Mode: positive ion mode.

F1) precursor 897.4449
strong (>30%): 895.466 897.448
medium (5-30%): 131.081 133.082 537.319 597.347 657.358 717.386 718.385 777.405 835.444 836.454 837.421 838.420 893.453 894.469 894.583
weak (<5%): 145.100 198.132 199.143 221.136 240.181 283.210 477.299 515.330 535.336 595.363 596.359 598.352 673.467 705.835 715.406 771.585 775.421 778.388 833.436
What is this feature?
Neutral losses: C2H4O2 to 837.421. Low-mass fragments fit 145.100 C11H13+. Formula: undetermined. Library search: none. Retention time: 6.5 min.

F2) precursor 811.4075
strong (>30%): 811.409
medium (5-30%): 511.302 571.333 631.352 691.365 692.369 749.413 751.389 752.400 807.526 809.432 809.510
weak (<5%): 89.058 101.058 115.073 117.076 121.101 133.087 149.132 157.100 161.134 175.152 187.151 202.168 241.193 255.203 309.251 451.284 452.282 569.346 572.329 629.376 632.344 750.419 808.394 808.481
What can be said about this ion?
Best ion formula, uncertain: C41H63O16+. This scan alone may not settle the call. Retention time: 6.5 min.

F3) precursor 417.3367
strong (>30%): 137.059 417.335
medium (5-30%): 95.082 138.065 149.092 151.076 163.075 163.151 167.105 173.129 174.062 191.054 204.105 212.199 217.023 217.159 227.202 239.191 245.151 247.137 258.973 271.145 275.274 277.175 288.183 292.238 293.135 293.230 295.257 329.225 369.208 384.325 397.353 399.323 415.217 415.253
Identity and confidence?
Best ion formula, uncertain: C27H45O3+. Retention time: 6.5 min.

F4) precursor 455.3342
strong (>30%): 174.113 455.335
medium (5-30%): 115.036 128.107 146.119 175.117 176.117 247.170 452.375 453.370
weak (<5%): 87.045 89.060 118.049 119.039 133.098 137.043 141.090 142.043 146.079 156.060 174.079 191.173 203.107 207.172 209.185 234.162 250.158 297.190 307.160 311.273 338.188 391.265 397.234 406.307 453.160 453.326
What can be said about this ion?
Low-mass fragments fit 146.079 C6H12NO3+, 128.107 C7H14NO+, 118.049 C4H8NO3+, 89.060 C4H9O2+. Formula: undetermined. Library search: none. Retention time: 6.5 min.

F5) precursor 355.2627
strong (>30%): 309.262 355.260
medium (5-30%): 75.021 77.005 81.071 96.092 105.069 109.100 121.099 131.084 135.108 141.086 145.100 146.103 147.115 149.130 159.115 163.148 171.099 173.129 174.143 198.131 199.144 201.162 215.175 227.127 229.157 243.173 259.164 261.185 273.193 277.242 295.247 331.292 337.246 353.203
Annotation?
Ion formula C24H35O2+; adduct and structure open. Retention time: 6.5 min.

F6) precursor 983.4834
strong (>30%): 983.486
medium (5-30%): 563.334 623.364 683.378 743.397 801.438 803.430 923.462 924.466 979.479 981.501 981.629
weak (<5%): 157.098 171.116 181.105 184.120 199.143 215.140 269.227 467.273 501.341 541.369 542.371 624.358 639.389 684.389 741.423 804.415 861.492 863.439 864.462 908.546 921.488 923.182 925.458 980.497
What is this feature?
Neutral losses: C2H4O2 to 923.462. Low-mass fragments fit 171.116 C13H15+. Formula: undetermined. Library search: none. Retention time: 6.6 min.

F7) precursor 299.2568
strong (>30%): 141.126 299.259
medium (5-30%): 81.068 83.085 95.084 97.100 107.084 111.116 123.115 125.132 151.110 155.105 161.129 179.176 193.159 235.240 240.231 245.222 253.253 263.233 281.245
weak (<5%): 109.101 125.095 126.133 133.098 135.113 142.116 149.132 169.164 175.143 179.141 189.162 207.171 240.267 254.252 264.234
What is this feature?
Neutral losses: H2O to 281.245, 2 H2O to 263.233, CH2O2 + H2O to 235.240. Low-mass fragments fit 125.132 C9H17+, 111.116 C8H15+, 109.101 C8H13+, 97.100 C7H13+, 83.085 C6H11+. Formula: undetermined. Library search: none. Retention time: 6.6 min.

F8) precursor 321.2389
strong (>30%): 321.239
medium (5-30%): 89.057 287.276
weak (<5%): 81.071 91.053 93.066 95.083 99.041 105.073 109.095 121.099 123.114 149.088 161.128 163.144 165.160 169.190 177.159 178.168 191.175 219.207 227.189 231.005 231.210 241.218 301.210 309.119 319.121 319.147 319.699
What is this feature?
Best ion formula, uncertain: C18H34NaO3+. Retention time: 6.6 min.

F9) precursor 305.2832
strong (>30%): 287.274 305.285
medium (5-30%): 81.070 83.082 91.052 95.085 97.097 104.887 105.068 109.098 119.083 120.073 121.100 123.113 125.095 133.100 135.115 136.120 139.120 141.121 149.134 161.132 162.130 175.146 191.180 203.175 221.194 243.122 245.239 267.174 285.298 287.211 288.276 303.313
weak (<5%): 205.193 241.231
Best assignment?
Low-mass fragments fit 161.132 C12H17+, 133.100 C10H13+, 121.100 C9H13+, 95.085 C7H11+, 81.070 C6H9+. Formula: undetermined. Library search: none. Retention time: 6.6 min.

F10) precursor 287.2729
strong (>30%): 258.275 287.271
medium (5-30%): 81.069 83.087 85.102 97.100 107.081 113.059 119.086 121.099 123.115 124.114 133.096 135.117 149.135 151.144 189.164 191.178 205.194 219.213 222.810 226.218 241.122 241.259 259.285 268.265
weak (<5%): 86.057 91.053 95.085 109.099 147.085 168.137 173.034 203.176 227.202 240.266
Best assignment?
Best ion formula, uncertain: C21H35+. Retention time: 6.6 min.

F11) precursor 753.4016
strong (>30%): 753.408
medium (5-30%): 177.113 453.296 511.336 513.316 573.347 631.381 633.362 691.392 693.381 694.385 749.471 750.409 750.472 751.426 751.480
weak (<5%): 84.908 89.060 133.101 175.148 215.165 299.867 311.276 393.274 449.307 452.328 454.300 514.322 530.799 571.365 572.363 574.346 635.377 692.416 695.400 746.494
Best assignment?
Neutral losses: C2H4O2 to 693.381. Low-mass fragments fit 133.101 C10H13+, 89.060 C4H9O2+. Formula: undetermined. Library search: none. Retention time: 6.7 min.

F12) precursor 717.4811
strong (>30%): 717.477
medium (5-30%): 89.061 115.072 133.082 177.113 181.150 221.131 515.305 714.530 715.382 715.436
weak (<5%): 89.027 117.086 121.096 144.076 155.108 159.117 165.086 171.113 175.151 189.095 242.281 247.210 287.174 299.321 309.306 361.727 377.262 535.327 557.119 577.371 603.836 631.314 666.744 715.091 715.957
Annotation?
Best ion formula, uncertain: C38H69O12+. This scan alone may not settle the call. Retention time: 6.7 min.

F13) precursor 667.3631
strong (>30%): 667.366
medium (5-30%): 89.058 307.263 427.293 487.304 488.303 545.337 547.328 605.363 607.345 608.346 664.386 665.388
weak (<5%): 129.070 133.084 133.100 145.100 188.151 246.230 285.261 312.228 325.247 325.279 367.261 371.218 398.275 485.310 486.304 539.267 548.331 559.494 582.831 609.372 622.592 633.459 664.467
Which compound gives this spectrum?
Low-mass fragments fit 145.100 C11H13+, 133.100 C10H13+, 89.058 C4H9O2+. Often a marker: 89.058 (polyethylene glycol unit); isomers are possible. Formula: undetermined. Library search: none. Retention time: 6.7 min.

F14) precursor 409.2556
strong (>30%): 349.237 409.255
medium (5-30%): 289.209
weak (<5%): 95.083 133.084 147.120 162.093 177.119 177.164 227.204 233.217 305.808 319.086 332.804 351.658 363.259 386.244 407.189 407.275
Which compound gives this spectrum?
Best ion formula, uncertain: C21H38NaO6+. This scan alone may not settle the call. Retention time: 6.7 min.
Assigned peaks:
m/z 177.164 C13H21+
m/z 349.237 C21H33O4+ loss of H5NaO2
m/z 409.255 C21H38NaO6+ (precursor)

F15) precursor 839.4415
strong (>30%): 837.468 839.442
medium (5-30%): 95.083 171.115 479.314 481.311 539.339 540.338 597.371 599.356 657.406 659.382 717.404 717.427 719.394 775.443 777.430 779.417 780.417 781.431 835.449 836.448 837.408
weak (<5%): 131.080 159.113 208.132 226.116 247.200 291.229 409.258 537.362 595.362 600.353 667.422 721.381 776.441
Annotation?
Neutral losses: C2H4O2 to 779.417. Low-mass fragments fit 131.080 C5H11N2O2+. Formula: undetermined. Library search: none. Retention time: 6.7 min.

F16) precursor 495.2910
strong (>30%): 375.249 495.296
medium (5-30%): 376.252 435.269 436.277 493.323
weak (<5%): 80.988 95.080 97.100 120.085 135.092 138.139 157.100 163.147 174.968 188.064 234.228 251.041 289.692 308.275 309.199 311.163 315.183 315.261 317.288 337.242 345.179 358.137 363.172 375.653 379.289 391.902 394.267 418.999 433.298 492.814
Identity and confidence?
Neutral losses: C2H4O2 to 435.269. Low-mass fragments fit 163.147 C12H19+, 157.100 C12H13+, 97.100 C7H13+. Formula: undetermined. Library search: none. Retention time: 6.7 min.

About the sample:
Source: Homo sapiens
Instrument: maXis impact HD
Preparation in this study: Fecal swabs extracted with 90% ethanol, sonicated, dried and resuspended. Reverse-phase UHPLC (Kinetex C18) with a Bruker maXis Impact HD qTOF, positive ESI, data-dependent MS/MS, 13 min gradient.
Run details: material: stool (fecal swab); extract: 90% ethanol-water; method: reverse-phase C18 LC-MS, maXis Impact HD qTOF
Study: American Gut Phase 1 - Metabolomics
Repository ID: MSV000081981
